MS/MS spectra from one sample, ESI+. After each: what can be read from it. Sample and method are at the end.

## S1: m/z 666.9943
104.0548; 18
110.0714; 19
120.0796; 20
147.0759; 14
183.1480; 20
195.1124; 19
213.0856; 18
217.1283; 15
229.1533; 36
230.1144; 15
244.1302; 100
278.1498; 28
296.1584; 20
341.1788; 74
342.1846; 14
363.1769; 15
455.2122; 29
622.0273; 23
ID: No formula scored well. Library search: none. Retention time: 4.7 min.

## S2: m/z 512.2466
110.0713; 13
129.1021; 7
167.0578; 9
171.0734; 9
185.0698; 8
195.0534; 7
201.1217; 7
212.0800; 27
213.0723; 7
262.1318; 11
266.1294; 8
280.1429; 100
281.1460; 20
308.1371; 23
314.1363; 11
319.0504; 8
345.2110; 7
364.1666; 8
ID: No formula scored well. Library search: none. Retention time: 5.5 min.

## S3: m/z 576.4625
105.0005; 100 C3H5O2S+
110.0742; 14
117.0906; 19 C6H13O2+
121.0698; 15 C5H13OS+
123.0154; 13
133.0332; 14 C5H9O2S+
183.0984; 11
185.1158; 12 C10H17O3+
190.8991; 13
233.0837; 12
248.2046; 12 C13H30NOS+
312.1678; 12
345.2154; 16
367.1158; 11
411.2002; 12
445.2353; 14
448.2897; 11
539.3820; 12
ID: C32H66NO5S+; most likely C32H62O5S as [M+NH4]+. No structure assigned. Class: Carboxylic acids and derivatives. This scan alone may not settle the call. Estimated probability 0.91. Retention time: 10.3 min.

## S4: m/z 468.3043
86.0971; 11 C5H12N+
103.0798; 7
104.1077; 33 C5H14NO+
110.0695; 8
113.0134; 5
184.0730; 100 C5H15NO4P+
185.0771; 7
186.1234; 5
243.1658; 5
248.1036; 6 C10H19NO4P+
258.1094; 6 C8H21NO6P+
259.1433; 5
285.2400; 6 C17H33O3+ (C5H14NO4P lost)
321.1292; 7
356.2071; 5
450.2844; 7
466.7075; 5
468.3044; 21 C22H47NO7P+ precursor
ID: Best ion formula, uncertain: C22H47NO7P+. Class: Glycerophospholipids. Estimated probability 0.55. Retention time: 5.9 min.

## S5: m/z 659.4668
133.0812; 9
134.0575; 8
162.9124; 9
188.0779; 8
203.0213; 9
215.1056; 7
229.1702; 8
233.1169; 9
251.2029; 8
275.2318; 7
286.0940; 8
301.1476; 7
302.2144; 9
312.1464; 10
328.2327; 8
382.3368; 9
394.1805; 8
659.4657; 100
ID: Best ion formula, uncertain: C36H68O8P+. This ion alone may not settle the call. Retention time: 9.2 min.

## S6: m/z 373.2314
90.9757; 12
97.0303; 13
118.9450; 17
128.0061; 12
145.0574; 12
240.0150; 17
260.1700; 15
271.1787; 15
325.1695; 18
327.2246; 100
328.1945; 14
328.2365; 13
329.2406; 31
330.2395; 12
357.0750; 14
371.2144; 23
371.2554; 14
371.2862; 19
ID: Losses from the precursor: CO2 to 329.2406, CH2O2 to 327.2246. Fragments with one fitting formula: 97.0303 C5H5O2+. No formula scored well. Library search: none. Retention time: 13.2 min.

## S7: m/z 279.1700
84.0438; 8 C4H6NO+ (C11H17NO2 lost)
84.0832; 8
86.0978; 35 C5H12N+ (C10H11NO3 lost)
87.0999; 11
91.0546; 8 C7H7+ (C8H16N2O3 lost)
103.0548; 15 C8H7+ (C7H16N2O3 lost)
110.0719; 10
120.0808; 100 C8H10N+ (C7H13NO3 lost)
121.0845; 15
129.1023; 10 C6H13N2O+ (C9H10O2 lost)
130.0529; 9
136.0766; 11 C8H10NO+ (C7H13NO2 lost)
141.1018; 7 C7H13N2O+ (C8H10O2 lost)
149.0704; 8 C8H9N2O+ (C7H14O2 lost)
156.0831; 7
166.0850; 7 C9H12NO2+ (C6H11NO lost)
167.0792; 11
175.1194; 7
ID: [M+H]+ of C15H22N2O3; a weak lead is H-Leu-Phe-OH, CC(C)CC(N)C(=O)NC(Cc1ccccc1)C(=O)O or something close to it. Class: Carboxylic acids and derivatives. Estimated probability 0.54. Retention time: 2.9 min.
Possible structures for C15H22N2O3 [M+H]+ (probability): H-Leu-Phe-OH, CC(C)CC(N)C(=O)NC(Cc1ccccc1)C(=O)O, p=0.20 | H-Ile-Phe, CCC(C)C(N)C(=O)NC(Cc1ccccc1)C(=O)O, p=0.10 | something else, p=0.70

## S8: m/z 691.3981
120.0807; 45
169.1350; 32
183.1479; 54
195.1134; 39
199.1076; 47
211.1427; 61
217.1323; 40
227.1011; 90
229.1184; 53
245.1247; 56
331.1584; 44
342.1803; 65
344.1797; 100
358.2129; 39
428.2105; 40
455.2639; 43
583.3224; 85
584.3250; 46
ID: No formula scored well. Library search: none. Retention time: 4.6 min.

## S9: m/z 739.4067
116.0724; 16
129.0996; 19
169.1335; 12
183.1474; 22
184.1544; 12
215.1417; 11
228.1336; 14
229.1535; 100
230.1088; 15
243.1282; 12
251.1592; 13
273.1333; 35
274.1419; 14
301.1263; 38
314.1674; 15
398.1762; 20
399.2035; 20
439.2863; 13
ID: Fragments with one fitting formula: 116.0724 C5H10NO2+. No formula scored well. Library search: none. Retention time: 5.1 min.

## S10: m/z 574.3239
95.0851; 12 C7H11+
109.1006; 20 C8H13+
111.0526; 10
125.1367; 11
137.1312; 14 C10H17+
139.1502; 9
151.1459; 18
165.1716; 10
191.0033; 16
222.2318; 13
239.2355; 69 C16H31O+
257.2437; 19
258.2449; 10 C15H32NO2+
313.2725; 100 C19H37O3+
314.2740; 25
331.2913; 16
353.2645; 17
572.0328; 11
ID: A weak lead: SQMG 16:0, C25H48O11S, [M+NH4]+. Estimated probability 0.52. Retention time: 6.5 min.

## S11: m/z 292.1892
103.0529; 13 C8H7+ (C9H19NO3 lost)
115.9619; 7
120.0806; 100 C8H10N+ (C9H16O3 lost)
121.0852; 11
131.0553; 4
149.0597; 5 C9H9O2+ (C8H17NO lost)
166.0872; 7 C9H12NO2+ (C8H14O lost)
ID: [M+H]+ of C17H25NO3; probably Phe-C8:0, CCCCCCCC(=O)NC(Cc1ccccc1)C(=O)O or a near isomer. Class: Carboxylic acids and derivatives. Estimated probability 0.75. Retention time: 5.7 min.
Possible structures for C17H25NO3 [M+H]+ (probability): Phe-C8:0, CCCCCCCC(=O)NC(Cc1ccccc1)C(=O)O, p=0.31 | something else, p=0.69

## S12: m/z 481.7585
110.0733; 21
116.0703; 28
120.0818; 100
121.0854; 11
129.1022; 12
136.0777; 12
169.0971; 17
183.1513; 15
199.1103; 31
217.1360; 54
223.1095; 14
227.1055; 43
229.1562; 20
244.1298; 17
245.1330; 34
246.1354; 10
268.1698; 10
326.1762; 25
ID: Fragments with one fitting formula: 116.0703 C5H10NO2+. No formula scored well. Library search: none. Retention time: 4.1 min.

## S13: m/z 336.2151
130.0660; 5 C9H8N+
167.0707; 4 C9H11O3+ (C10H19NO lost)
168.0797; 13 C12H10N+ (C7H20O4 lost)
169.0766; 4
195.0911; 26
207.0791; 6
221.0938; 6
222.1019; 100
ID: [M+H]+ of C19H29NO4; probably C10:0 N-Acyl Tyrosine, CCCCCCCCCC(=O)NC(Cc1ccc(O)cc1)C(=O)O or a near isomer. This scan alone may not settle the call. Estimated probability 0.73. Retention time: 5.7 min.
Possible structures for C19H29NO4 [M+H]+ (probability): C10:0 N-Acyl Tyrosine, CCCCCCCCCC(=O)NC(Cc1ccc(O)cc1)C(=O)O, p=0.40 | something else, p=0.60

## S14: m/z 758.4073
199.1080; 12 C9H15N2O3+
215.1392; 8 C10H19N2O3+
217.1337; 23 C13H17N2O+
218.1369; 6
227.1028; 28
229.1178; 7
229.1548; 16 C11H21N2O3+
245.1277; 15 C14H17N2O2+
247.1278; 7
268.1662; 9 C13H22N3O3+
344.1818; 100
345.1846; 20
387.2381; 6
491.2493; 9
588.3030; 31
589.3065; 10
756.4046; 7
758.4072; 15
ID: C37H56N7O10+; most likely C37H55N7O10 as [M+H]+. No structure assigned. Class: Carboxylic acids and derivatives. Estimated probability 0.86. Retention time: 3.8 min.
Possible structures for C37H55N7O10 [M+H]+ (probability): CC(NC(=O)C(N)C(C)C)C(=O)N1CCCC1C(=O)NC(Cc1ccccc1)C(=O)N1CCCC1C(=O)NC(CCC(=O)O)C(=O)NC(C(=O)O)C(C)C (in silico), p=0.22 | something else, p=0.78

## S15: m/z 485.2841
85.0977; 6
95.0859; 6 C7H11+
97.1000; 9 C7H13+
111.1196; 6
113.1297; 6
151.0160; 5 C4H8O4P+
155.0113; 15
163.0041; 6
173.0193; 11 C3H10O6P+
205.0491; 6
226.9045; 6
239.2356; 8 C16H31O+
290.1638; 5
302.0217; 5
313.2723; 100 C19H37O3+ (C3H9O6P lost)
314.2765; 18
374.8078; 6
414.7395; 6
ID: Probably LPG 16:0, C22H45O9P, as [M+H]+. Estimated probability 0.75. Retention time: 6.7 min.

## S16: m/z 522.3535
104.1093; 27
105.1262; 9
115.0853; 10
144.0629; 11
164.0809; 10
179.1156; 10
184.0719; 100 C5H15NO4P+
195.0857; 9
226.0430; 9
231.0825; 10
233.1721; 11 C12H25O4+
293.2056; 15
320.0776; 11
331.1245; 13
358.1081; 9
367.1660; 9
367.7909; 9
522.3541; 9 C26H53NO7P+ precursor
ID: Best ion formula, uncertain: C26H53NO7P+. Class: Glycerophospholipids. Estimated probability 0.60. Retention time: 6.7 min.

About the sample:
Source given for the study: environmental samples
MS platform: maXis
Preparation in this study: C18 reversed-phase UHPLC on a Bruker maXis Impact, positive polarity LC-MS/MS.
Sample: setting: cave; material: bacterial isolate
Title: Cave Bacteria Metabolic Profiling
